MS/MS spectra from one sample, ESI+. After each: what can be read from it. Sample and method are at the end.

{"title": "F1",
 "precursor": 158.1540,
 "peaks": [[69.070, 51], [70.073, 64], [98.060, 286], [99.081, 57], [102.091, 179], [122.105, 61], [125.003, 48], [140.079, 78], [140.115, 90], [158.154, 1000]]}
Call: C9H20NO+; most likely C9H19NO as [M+H]+. No structure assigned. It comes off at 7.7 min.

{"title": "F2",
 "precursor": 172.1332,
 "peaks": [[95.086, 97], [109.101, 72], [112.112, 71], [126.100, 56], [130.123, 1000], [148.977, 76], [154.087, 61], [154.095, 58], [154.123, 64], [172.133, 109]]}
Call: C9H18NO2+; most likely C9H17NO2 as [M+H]+. No structure assigned. It comes off at 7.7 min.
Peak formulas, by exact mass: 172.133: precursor | 154.123: C9H16NO+ (loss of H2O) | 130.123: C7H16NO+ (loss of C2H2O) | 112.112: C7H14N+ (loss of C2H4O2) | 109.101: C8H13+ (loss of CH5NO2) | 95.086: C7H11+ (loss of C2H7NO2)

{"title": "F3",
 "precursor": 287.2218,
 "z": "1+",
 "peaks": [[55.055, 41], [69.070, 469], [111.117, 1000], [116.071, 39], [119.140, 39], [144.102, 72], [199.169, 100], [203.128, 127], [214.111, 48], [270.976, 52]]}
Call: Likely 2,2,4-Trimethyl-1,3-pentadienol diisobutyrate, CC(C)C(=O)OCC(C)(C)C(OC(=O)C(C)C)C(C)C or a close isomer (C16H30O4, [M+H]+). Likely class: Carboxylic acids and derivatives. It comes off at 7.7 min.
Chance of each structure for C16H30O4 [M+H]+: 2,2,4-Trimethyl-1,3-pentadienol diisobutyrate, CC(C)C(=O)OCC(C)(C)C(OC(=O)C(C)C)C(C)C: 45% | none of these: 55%
Peak formulas, by exact mass: 203.128: C10H19O4+ (loss of C6H12) | 199.169: C12H23O2+ (loss of C4H8O2) | 111.117: C8H15+ (loss of C8H16O4) | 69.070: C5H9+ | 55.055: C4H7+

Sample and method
Source given for the study: environmental samples
This injection: material: algae extract; method: laboratory 24; extract: PPL solid-phase extraction
Dataset: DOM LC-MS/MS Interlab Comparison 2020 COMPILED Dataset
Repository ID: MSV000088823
